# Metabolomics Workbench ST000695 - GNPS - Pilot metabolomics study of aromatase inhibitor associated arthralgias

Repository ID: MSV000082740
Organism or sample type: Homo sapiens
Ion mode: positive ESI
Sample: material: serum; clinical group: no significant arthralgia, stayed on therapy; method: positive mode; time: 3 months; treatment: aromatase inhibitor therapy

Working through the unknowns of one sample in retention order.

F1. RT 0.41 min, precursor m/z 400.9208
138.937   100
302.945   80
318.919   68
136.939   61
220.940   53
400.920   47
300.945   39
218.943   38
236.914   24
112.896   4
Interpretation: Likely inorganic or metal-containing ion. (p = 0.80)

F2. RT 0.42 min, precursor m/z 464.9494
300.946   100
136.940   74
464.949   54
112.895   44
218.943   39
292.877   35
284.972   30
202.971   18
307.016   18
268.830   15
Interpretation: Likely inorganic or metal-containing ion. (p = 0.80)

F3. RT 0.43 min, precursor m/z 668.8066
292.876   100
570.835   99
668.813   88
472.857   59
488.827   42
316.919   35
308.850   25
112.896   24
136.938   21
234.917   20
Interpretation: Likely inorganic or metal-containing ion. (p = 0.80)

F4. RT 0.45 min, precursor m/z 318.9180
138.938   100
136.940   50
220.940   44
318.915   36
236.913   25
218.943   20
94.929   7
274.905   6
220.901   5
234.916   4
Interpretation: Likely inorganic or metal-containing ion. (p = 0.80)

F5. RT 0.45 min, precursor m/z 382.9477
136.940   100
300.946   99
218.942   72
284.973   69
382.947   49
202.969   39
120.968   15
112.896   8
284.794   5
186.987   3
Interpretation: Likely inorganic or metal-containing ion. (p = 0.80)

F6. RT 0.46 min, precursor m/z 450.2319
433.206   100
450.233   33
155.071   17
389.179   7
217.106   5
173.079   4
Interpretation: Likely 1,4,7,14,17,20-hexaoxacyclohexacosane-8,13,21,26-tetrone, O=C1CCCCC(=O)OCCOCCOC(=O)CCCCC(=O)OCCOCCO1 (C20H32O10, [M+NH4]+). (p = 0.74).
Possible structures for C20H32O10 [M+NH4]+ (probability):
1,4,7,14,17,20-hexaoxacyclohexacosane-8,13,21,26-tetrone, O=C1CCCCC(=O)OCCOCCOC(=O)CCCCC(=O)OCCOCCO1 (0.74)
not listed (0.26)
Fragment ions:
155.071 = C8H11O3+
217.106 = C10H17O5+
389.179 = C18H29O9+ (loss of C2H7NO)
433.206 = C20H33O10+ (loss of NH3)
450.233 = C20H36NO10+ precursor

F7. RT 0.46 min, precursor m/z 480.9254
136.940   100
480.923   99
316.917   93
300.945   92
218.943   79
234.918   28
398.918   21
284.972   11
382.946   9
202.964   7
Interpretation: Likely inorganic or metal-containing ion. (p = 0.80)

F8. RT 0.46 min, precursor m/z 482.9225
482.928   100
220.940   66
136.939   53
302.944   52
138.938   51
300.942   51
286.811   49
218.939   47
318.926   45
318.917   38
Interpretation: Likely inorganic or metal-containing ion. (p = 0.80)

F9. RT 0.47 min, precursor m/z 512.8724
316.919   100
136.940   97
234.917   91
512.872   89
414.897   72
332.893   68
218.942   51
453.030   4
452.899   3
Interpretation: Likely inorganic or metal-containing ion. (p = 0.80)

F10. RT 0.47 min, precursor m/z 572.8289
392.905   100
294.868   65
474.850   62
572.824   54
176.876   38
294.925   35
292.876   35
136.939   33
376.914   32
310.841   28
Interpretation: Likely inorganic or metal-containing ion. (p = 0.80)

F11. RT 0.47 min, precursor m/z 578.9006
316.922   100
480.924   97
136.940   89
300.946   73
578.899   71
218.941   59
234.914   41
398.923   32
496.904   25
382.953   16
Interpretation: Likely inorganic or metal-containing ion. (p = 0.80)

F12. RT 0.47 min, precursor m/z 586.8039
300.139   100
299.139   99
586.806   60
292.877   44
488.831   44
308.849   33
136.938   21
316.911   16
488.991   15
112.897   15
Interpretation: Likely inorganic or metal-containing ion. (p = 0.80)

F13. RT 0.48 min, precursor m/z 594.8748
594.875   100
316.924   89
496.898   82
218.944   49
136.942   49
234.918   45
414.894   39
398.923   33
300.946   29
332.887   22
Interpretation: Likely inorganic or metal-containing ion. (p = 0.80)

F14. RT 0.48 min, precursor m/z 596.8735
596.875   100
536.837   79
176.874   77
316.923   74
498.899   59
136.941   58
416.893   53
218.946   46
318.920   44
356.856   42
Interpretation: Likely inorganic or metal-containing ion. (p = 0.80)

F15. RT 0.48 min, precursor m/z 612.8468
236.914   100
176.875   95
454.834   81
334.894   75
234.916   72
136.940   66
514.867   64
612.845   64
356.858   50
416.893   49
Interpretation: Likely inorganic or metal-containing ion. This scan alone may not settle the call. (p = 0.78)

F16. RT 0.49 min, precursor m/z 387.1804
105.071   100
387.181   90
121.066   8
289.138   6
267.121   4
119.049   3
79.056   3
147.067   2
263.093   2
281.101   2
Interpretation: Ion C22H27O6+, likely [M+H]+ of C22H26O6; structure open. (p = 0.89).
Possible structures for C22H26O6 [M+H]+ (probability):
Cc1ccc(C2OC3COC(c4ccc(C)cc4)OC3C(C(O)CO)O2)cc1 (0.51)
Cc1ccc(C2OCC(C3OC(c4ccc(C)cc4)OC3C(O)CO)O2)cc1 (0.05)
Cc1ccc(C2OCC(C(O)C(O)C3COC(c4ccc(C)cc4)O3)O2)cc1 (0.04)
not listed (0.40)
Fragment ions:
105.071 = C8H9+
121.066 = C8H9O+
387.181 = C22H27O6+ precursor

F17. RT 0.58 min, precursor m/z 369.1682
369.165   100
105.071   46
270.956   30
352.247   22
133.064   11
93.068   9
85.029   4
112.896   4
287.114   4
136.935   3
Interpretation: Low-mass fragments fit 105.071 C8H9+, 85.029 C4H5O2+. No confident formula. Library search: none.

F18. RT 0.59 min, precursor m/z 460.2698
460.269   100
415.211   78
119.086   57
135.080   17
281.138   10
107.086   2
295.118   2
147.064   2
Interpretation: Tentative composition C26H38NO6+. (p = 0.59).
Fragment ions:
119.086 = C9H11+
135.080 = C9H11O+
281.138 = C15H21O5+
415.211 = C24H31O6+ (loss of C2H7N)
460.269 = C26H38NO6+ precursor

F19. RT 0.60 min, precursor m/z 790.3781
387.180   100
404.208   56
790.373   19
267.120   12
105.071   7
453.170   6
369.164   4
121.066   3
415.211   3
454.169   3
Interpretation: Tentative composition C44H56NO12+. This ion alone may not settle the call. (p = 0.73).
Fragment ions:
105.071 = C8H9+
267.120 = C21H15+
387.180 = C22H27O6+
404.208 = C22H30NO6+
453.170 = C29H25O5+
790.373 = C44H56NO12+ precursor

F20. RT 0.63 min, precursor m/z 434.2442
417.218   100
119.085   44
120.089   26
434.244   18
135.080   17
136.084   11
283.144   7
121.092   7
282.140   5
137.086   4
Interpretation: Neutral losses: NH3 to 417.218. Formula candidates: C26H32N3O3+ (score 0.78, explains 87%). If right, neutral C26H31N3O3, [M+H]+. Assuming C26H32N3O3+: fragment formulas: 417.218 C26H29N2O3+, 283.144 C17H19N2O2+, 135.080 C9H11O+, 119.085 C9H11+. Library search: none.

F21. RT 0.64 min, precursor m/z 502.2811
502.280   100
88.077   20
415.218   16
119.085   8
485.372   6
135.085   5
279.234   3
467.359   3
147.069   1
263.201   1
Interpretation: Low-mass fragments fit 88.077 C4H10NO+. Formula candidates: C25H44NO7S+ (score 0.20, explains 81%). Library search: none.

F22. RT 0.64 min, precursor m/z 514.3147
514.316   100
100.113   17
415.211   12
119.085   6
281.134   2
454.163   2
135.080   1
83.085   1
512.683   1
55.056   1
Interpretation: Low-mass fragments fit 100.113 C6H14N+, 83.085 C6H11+. Formula candidates: C30H44NO6+ (score 0.41, explains 75%). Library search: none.

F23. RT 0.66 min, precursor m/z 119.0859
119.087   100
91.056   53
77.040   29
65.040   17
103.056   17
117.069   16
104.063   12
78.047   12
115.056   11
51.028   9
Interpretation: The ion is C9H11+.

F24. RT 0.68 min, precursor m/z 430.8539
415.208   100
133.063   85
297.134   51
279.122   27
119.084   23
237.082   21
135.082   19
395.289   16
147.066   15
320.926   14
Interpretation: Low-mass fragments fit 135.082 C9H11O+. No confident formula. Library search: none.

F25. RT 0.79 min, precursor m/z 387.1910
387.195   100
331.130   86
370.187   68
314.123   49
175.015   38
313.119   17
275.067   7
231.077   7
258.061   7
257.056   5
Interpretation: Neutral losses: C4H8 to 331.130. No confident formula. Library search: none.

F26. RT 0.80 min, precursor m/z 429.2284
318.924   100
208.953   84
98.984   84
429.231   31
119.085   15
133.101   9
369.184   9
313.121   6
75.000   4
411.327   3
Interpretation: Tentative composition C25H33O6+. This scan alone may not settle the call. Much of the strong signal is not assigned to this ion.

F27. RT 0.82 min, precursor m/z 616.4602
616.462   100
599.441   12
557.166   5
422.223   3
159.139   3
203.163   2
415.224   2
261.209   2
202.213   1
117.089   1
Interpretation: [M+NH4]+ of C30H62O11; best candidate, uncertain: PPG (10), CC(O)COC(C)COC(C)COC(C)COC(C)COC(C)COC(C)COC(C)COC(C)COC(C)CO. This scan alone may not settle the call. (p = 0.58).
Possible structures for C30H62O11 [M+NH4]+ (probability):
PPG (10), CC(O)COC(C)COC(C)COC(C)COC(C)COC(C)COC(C)COC(C)COC(C)COC(C)CO (0.58)
CC(O)COC(C)COC(C)COC(C)COC(C)COCC(C)OCC(C)OCC(C)OCC(C)OCC(C)O (0.09)
not listed (0.33)
Fragment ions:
159.139 = C9H19O2+
203.163 = C11H23O3+
599.441 = C30H63O11+ (loss of NH3)
616.462 = C30H66NO11+ precursor

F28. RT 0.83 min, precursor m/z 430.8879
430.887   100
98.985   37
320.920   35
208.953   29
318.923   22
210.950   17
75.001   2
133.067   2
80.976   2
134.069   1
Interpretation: Likely inorganic or metal-containing ion. (p = 0.80)

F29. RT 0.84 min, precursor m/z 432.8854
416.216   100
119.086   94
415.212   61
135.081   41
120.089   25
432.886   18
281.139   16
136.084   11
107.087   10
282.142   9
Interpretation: Low-mass fragments fit 119.086 C9H11+, 107.087 C8H11+. No confident formula. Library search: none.

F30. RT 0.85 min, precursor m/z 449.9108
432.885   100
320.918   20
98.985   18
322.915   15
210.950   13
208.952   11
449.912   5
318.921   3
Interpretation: Likely inorganic or metal-containing ion. (p = 0.80)

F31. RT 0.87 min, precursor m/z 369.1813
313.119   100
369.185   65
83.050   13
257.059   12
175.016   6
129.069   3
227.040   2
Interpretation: Tentative composition C21H25N2O4+. (p = 0.73).
Fragment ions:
83.050 = C5H7O+
313.119 = C17H17N2O4+ (loss of C4H8)
369.185 = C21H25N2O4+ precursor

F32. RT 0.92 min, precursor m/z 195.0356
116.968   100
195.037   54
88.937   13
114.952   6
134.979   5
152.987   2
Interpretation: Likely inorganic or metal-containing ion. (p = 0.80)

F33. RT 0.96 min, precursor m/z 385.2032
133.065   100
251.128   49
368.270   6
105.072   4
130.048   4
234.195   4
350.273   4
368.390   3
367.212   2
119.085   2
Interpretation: Ion C23H29O5+, likely [M+H]+ of C23H28O5; structure open. (p = 0.84).
Fragment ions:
133.065 = C9H9O+
251.128 = C14H19O4+

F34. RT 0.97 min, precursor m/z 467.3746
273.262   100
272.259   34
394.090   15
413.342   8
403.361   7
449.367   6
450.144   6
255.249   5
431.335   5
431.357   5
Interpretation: Tentative composition C28H51O5+. This scan alone may not settle the call.
